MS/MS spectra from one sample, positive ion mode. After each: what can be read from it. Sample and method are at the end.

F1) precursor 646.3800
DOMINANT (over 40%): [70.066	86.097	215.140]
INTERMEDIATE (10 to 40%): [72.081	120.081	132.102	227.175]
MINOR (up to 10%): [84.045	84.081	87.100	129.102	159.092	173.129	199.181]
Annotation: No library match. No formula scored well. Fragments with one fitting formula: 173.129 C8H17N2O2+, 159.092 C10H11N2+, 132.102 C6H14NO2+, 120.081 C8H10N+, 86.097 C5H12N+, 84.081 C5H10N+, 84.045 C4H6NO+, 72.081 C4H10N+, 70.066 C4H8N+. Observed at 230 s.

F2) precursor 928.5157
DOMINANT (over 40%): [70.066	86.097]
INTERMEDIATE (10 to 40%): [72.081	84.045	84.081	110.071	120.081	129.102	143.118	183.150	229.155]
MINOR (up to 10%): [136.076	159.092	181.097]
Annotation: Ion formula probably C45H70N9O12+. This ion alone may not settle the call. Observed at 231 s.
Peak formulas, by exact mass: 70.066 = C4H8N+; 72.081 = C4H10N+; 84.045 = C4H6NO+; 84.081 = C5H10N+; 86.097 = C5H12N+; 110.071 = C5H8N3+; 120.081 = C8H10N+; 136.076 = C8H10NO+; 143.118 = C7H15N2O+; 159.092 = C10H11N2+; 181.097 = C9H13N2O2+; 183.150 = C10H19N2O+; 229.155 = C11H21N2O3+

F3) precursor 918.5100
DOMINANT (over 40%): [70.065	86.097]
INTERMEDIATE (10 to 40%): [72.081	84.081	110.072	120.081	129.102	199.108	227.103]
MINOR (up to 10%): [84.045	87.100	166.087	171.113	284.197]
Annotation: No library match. No formula scored well. Fragments with one fitting formula: 171.113 C8H15N2O2+, 120.081 C8H10N+, 110.072 C5H8N3+, 86.097 C5H12N+, 84.081 C5H10N+, 84.045 C4H6NO+, 72.081 C4H10N+, 70.065 C4H8N+. Observed at 232 s.

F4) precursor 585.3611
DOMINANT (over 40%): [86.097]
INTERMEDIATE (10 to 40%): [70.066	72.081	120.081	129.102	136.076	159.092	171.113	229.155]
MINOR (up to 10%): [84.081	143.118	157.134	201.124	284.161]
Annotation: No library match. Formula candidates: C27H49N6O8+ (100% of fragment height). Fragments with one fitting formula: 171.113 C8H15N2O2+, 159.092 C10H11N2+, 157.134 C8H17N2O+, 143.118 C7H15N2O+, 136.076 C8H10NO+, 120.081 C8H10N+, 86.097 C5H12N+, 84.081 C5H10N+, 72.081 C4H10N+, 70.066 C4H8N+. Observed at 233 s.

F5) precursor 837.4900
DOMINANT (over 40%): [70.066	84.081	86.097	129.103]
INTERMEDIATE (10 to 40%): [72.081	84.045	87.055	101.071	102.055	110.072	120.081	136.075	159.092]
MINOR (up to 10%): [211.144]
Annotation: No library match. No formula scored well. Fragments with one fitting formula: 159.092 C10H11N2+, 120.081 C8H10N+, 110.072 C5H8N3+, 102.055 C4H8NO2+, 101.071 C4H9N2O+, 87.055 C3H7N2O+, 86.097 C5H12N+, 84.081 C5H10N+, 84.045 C4H6NO+, 72.081 C4H10N+, 70.066 C4H8N+. Observed at 238 s.

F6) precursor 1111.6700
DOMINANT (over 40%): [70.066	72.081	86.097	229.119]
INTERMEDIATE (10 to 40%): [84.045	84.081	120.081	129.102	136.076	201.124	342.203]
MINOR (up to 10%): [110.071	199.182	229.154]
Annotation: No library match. No formula scored well. Fragments with one fitting formula: 136.076 C8H10NO+, 120.081 C8H10N+, 110.071 C5H8N3+, 86.097 C5H12N+, 84.081 C5H10N+, 84.045 C4H6NO+, 72.081 C4H10N+, 70.066 C4H8N+. Observed at 261 s.

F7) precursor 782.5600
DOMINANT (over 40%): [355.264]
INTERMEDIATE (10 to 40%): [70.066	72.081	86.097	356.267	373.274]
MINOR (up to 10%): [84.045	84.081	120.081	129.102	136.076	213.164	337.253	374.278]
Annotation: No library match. No formula scored well. Fragments with one fitting formula: 136.076 C8H10NO+, 120.081 C8H10N+, 86.097 C5H12N+, 84.081 C5H10N+, 84.045 C4H6NO+, 72.081 C4H10N+, 70.066 C4H8N+. Observed at 298 s.

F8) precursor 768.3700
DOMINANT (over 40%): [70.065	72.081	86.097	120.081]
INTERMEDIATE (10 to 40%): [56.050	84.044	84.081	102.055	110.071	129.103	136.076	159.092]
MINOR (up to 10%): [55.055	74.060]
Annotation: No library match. No formula scored well. Fragments with one fitting formula: 159.092 C10H11N2+, 120.081 C8H10N+, 110.071 C5H8N3+, 102.055 C4H8NO2+, 86.097 C5H12N+, 84.081 C5H10N+, 84.044 C4H6NO+, 74.060 C3H8NO+, 72.081 C4H10N+, 70.065 C4H8N+, 56.050 C3H6N+, 55.055 C4H7+. Observed at 314 s.

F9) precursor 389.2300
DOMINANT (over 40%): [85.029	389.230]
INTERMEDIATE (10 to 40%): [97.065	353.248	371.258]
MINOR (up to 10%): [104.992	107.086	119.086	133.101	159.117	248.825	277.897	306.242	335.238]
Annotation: Likely formula C21H34O5 ([M+Na]+, ion C21H34NaO5+). This scan alone may not settle the call. Observed at 315 s.
Peak formulas, by exact mass: 85.029 = C4H5O2+; 97.065 = C6H9O+; 107.086 = C8H11+; 119.086 = C9H11+; 133.101 = C10H13+; 159.117 = C12H15+; 389.230 = C21H34NaO5+ precursor
Ranked candidates for C21H34O5 [M+Na]+: Cortolone, CC12CCC(O)CC1CCC1C2C(=O)CC2(C)C1CCC2(O)C(O)CO, p=35%; COC1CC2(CCC3(O2)C(C)C(=O)CC2C(C)(C)C(O)CCC23C)CO1, p=3%; something else, p=62%

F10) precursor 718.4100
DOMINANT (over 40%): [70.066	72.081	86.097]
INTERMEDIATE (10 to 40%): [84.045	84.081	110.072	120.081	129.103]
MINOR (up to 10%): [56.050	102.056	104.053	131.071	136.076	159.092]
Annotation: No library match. No formula scored well. Fragments with one fitting formula: 159.092 C10H11N2+, 136.076 C8H10NO+, 131.071 C6H11O3+, 120.081 C8H10N+, 110.072 C5H8N3+, 102.056 C4H8NO2+, 86.097 C5H12N+, 84.081 C5H10N+, 84.045 C4H6NO+, 72.081 C4H10N+, 70.066 C4H8N+, 56.050 C3H6N+. Observed at 316 s.

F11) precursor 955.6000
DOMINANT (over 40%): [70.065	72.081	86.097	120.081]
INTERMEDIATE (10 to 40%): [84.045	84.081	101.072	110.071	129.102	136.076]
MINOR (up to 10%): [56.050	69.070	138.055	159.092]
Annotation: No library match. No formula scored well. Fragments with one fitting formula: 159.092 C10H11N2+, 138.055 C7H8NO2+, 136.076 C8H10NO+, 120.081 C8H10N+, 110.071 C5H8N3+, 101.072 C4H9N2O+, 86.097 C5H12N+, 84.081 C5H10N+, 84.045 C4H6NO+, 72.081 C4H10N+, 70.065 C4H8N+, 69.070 C5H9+, 56.050 C3H6N+. Observed at 319 s.

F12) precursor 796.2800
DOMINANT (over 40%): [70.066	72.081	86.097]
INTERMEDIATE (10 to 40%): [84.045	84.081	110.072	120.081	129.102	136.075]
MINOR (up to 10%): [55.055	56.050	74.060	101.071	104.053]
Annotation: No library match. No formula scored well. Fragments with one fitting formula: 120.081 C8H10N+, 101.071 C4H9N2O+, 86.097 C5H12N+, 84.081 C5H10N+, 84.045 C4H6NO+, 74.060 C3H8NO+, 72.081 C4H10N+, 70.066 C4H8N+, 56.050 C3H6N+, 55.055 C4H7+. Observed at 321 s.

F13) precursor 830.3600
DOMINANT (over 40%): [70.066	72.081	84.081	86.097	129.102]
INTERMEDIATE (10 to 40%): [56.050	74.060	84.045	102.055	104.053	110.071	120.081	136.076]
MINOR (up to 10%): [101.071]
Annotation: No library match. No formula scored well. Fragments with one fitting formula: 136.076 C8H10NO+, 120.081 C8H10N+, 110.071 C5H8N3+, 102.055 C4H8NO2+, 101.071 C4H9N2O+, 86.097 C5H12N+, 84.081 C5H10N+, 84.045 C4H6NO+, 74.060 C3H8NO+, 72.081 C4H10N+, 70.066 C4H8N+, 56.050 C3H6N+. Observed at 329 s.

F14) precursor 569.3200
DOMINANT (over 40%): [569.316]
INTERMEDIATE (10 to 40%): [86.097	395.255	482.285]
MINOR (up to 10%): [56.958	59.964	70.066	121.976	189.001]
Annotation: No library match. No formula scored well. Fragments with one fitting formula: 86.097 C5H12N+, 70.066 C4H8N+. Observed at 330 s.

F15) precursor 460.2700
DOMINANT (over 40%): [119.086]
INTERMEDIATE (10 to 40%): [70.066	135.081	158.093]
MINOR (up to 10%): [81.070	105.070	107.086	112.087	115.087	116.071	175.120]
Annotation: Ion formula probably C27H34N5O2+. This scan alone may not settle the call. Observed at 332 s.
Peak formulas, by exact mass: 70.066 = C4H8N+; 107.086 = C8H11+; 115.087 = C5H11N2O+; 116.071 = C5H10NO2+; 119.086 = C9H11+; 135.081 = C9H11O+; 158.093 = C6H12N3O2+; 175.120 = C6H15N4O2+

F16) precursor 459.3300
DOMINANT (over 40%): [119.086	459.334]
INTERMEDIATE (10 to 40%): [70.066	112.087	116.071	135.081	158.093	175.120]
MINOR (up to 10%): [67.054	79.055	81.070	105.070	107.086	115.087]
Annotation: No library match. Formula candidates: C21H43N6O5+ (100% of fragment height). Fragments with one fitting formula: 158.093 C6H12N3O2+, 135.081 C9H11O+, 119.086 C9H11+, 116.071 C5H10NO2+, 115.087 C5H11N2O+, 112.087 C5H10N3+, 107.086 C8H11+, 105.070 C8H9+, 81.070 C6H9+, 79.055 C6H7+, 70.066 C4H8N+, 67.054 C5H7+. Observed at 334 s.

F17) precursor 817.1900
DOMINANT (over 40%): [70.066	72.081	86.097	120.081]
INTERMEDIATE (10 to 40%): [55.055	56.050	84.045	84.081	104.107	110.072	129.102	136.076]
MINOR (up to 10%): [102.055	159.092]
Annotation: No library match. No formula scored well. Fragments with one fitting formula: 159.092 C10H11N2+, 120.081 C8H10N+, 110.072 C5H8N3+, 104.107 C5H14NO+, 102.055 C4H8NO2+, 86.097 C5H12N+, 84.081 C5H10N+, 84.045 C4H6NO+, 72.081 C4H10N+, 70.066 C4H8N+, 56.050 C3H6N+, 55.055 C4H7+. Observed at 347 s.

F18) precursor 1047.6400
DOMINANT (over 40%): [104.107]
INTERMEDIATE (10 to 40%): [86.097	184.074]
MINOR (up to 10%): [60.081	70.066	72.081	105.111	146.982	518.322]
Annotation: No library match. No formula scored well. Fragments with one fitting formula: 104.107 C5H14NO+, 86.097 C5H12N+, 72.081 C4H10N+. Observed at 366 s.

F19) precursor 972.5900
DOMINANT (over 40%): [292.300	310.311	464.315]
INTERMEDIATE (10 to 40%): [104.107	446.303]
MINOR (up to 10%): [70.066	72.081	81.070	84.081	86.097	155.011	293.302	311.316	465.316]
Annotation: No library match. No formula scored well. Fragments with one fitting formula: 104.107 C5H14NO+, 86.097 C5H12N+, 81.070 C6H9+, 72.081 C4H10N+, 70.066 C4H8N+. Observed at 390 s.

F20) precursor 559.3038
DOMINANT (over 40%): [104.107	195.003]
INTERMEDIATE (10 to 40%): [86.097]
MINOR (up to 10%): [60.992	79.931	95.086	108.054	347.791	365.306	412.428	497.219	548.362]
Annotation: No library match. No formula scored well. Fragments with one fitting formula: 104.107 C5H14NO+, 95.086 C7H11+, 86.097 C5H12N+. Observed at 424 s.

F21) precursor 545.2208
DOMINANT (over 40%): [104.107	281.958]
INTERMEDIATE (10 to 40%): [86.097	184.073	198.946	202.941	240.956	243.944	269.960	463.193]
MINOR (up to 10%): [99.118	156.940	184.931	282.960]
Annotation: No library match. No formula scored well. Fragments with one fitting formula: 104.107 C5H14NO+, 86.097 C5H12N+. Observed at 478 s.

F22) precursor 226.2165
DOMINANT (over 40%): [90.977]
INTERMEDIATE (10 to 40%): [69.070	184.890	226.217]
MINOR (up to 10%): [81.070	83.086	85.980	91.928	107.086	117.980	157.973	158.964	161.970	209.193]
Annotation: The ion is C14H28NO+. This scan alone may not settle the call. Some main peaks are unassigned, so the spectrum may be mixed. Observed at 543 s.

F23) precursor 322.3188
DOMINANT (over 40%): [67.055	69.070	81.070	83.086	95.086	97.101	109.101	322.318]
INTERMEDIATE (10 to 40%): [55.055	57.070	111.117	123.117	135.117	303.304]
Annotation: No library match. No formula scored well. Fragments with one fitting formula: 111.117 C8H15+, 109.101 C8H13+, 97.101 C7H13+, 95.086 C7H11+, 83.086 C6H11+, 81.070 C6H9+, 69.070 C5H9+, 67.055 C5H7+, 57.070 C4H9+, 55.055 C4H7+. Observed at 543 s.

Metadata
Organism or sample type: Mus musculus
Instrument: Q Exactive
Preparation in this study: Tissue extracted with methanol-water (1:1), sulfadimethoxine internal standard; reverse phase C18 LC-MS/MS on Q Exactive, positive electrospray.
Run details: material: duodenum; extract: methanol-water (1:1); method: reverse phase C18, positive ESI, Q Exactive
Dataset: ABX 3D Mouse Plates 1-16
MassIVE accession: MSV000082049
